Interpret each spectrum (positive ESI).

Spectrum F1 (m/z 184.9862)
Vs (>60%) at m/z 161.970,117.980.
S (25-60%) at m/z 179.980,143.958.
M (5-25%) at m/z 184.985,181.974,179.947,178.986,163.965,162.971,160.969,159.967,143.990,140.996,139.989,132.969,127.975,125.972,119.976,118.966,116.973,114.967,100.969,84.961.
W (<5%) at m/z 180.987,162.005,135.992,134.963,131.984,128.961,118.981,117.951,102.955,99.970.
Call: Likely inorganic or metal-containing ion. Elutes at 14.7 min.

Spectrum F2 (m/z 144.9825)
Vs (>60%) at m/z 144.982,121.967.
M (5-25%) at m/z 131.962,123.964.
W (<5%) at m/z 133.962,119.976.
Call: Likely inorganic or metal-containing ion. Elutes at 14.1 min.

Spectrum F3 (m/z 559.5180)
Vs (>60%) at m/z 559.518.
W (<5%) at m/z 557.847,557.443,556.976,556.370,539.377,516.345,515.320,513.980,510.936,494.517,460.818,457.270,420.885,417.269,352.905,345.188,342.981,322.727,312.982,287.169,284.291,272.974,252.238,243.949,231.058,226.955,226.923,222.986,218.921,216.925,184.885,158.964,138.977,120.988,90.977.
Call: Likely inorganic or metal-containing ion. Elutes at 14.5 min.

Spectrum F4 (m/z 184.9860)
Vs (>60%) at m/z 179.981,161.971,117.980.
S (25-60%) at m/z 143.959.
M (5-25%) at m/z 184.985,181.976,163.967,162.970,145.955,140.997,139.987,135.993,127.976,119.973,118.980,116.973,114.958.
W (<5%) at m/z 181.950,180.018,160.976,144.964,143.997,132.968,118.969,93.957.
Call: Likely inorganic or metal-containing ion. Elutes at 14.7 min.

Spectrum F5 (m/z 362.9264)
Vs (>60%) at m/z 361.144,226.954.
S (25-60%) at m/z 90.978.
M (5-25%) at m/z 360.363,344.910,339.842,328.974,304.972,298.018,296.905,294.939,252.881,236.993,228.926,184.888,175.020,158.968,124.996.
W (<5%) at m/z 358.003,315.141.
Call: Likely inorganic or metal-containing ion. Elutes at 14.6 min.

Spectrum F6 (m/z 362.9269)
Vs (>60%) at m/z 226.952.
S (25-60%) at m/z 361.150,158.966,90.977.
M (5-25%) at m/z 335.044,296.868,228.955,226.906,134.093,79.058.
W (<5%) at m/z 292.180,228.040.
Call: Likely inorganic or metal-containing ion. Elutes at 14.6 min.

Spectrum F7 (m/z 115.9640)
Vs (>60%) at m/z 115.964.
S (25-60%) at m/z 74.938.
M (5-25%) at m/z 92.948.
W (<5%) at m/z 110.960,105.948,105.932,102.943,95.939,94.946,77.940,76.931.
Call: Likely inorganic or metal-containing ion. Elutes at 14.7 min.

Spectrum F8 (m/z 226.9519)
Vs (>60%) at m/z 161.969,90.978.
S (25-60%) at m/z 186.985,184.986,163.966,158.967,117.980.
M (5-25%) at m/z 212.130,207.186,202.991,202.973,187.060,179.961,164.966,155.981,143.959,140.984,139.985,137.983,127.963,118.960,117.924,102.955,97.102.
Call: Likely inorganic or metal-containing ion. Elutes at 14.5 min.

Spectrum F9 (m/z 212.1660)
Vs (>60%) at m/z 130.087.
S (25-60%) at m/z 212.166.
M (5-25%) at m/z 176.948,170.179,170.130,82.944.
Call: C12H22NO2+; most likely C12H21NO2 as [M+H]+. No structure assigned. Elutes at 14.6 min.
Peak formulas, by exact mass: 130.087: C6H12NO2+ (loss of C6H10); 212.166: C12H22NO2+ (precursor)

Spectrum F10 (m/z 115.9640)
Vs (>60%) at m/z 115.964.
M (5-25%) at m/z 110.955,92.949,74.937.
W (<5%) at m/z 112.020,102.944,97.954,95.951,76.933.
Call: Likely inorganic or metal-containing ion. Elutes at 14.7 min.

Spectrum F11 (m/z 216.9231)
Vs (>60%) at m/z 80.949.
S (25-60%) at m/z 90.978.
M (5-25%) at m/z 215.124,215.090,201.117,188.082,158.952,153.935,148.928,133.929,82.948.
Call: Reads as salt cluster ion (C2O2ClF3Na3+). Elutes at 14.4 min.

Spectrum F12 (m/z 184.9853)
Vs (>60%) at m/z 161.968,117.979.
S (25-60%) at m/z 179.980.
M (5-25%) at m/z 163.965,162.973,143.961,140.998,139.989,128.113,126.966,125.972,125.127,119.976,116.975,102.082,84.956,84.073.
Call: Likely inorganic or metal-containing ion. Elutes at 14.4 min.

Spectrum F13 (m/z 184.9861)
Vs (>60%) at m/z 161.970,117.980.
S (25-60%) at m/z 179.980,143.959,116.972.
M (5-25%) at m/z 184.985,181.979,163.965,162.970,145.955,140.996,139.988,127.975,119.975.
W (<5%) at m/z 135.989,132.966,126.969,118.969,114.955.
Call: Likely inorganic or metal-containing ion. Elutes at 14.7 min.

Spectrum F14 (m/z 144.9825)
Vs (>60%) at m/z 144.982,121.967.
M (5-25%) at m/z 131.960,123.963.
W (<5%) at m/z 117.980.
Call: Likely inorganic or metal-containing ion. Elutes at 14.6 min.

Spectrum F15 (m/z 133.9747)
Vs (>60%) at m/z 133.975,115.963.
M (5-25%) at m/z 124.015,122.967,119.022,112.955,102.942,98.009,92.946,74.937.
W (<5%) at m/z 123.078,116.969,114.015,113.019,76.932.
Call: Likely inorganic or metal-containing ion. Elutes at 14.7 min.

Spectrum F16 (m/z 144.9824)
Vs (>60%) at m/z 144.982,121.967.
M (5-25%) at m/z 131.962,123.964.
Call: Likely inorganic or metal-containing ion. Elutes at 14.2 min.

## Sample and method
Sample origin: Mus musculus
Instrument: maXis
Material: fetal intestine
Treatment: Streptococcus with saline
Data set: CalTech murine model autism study
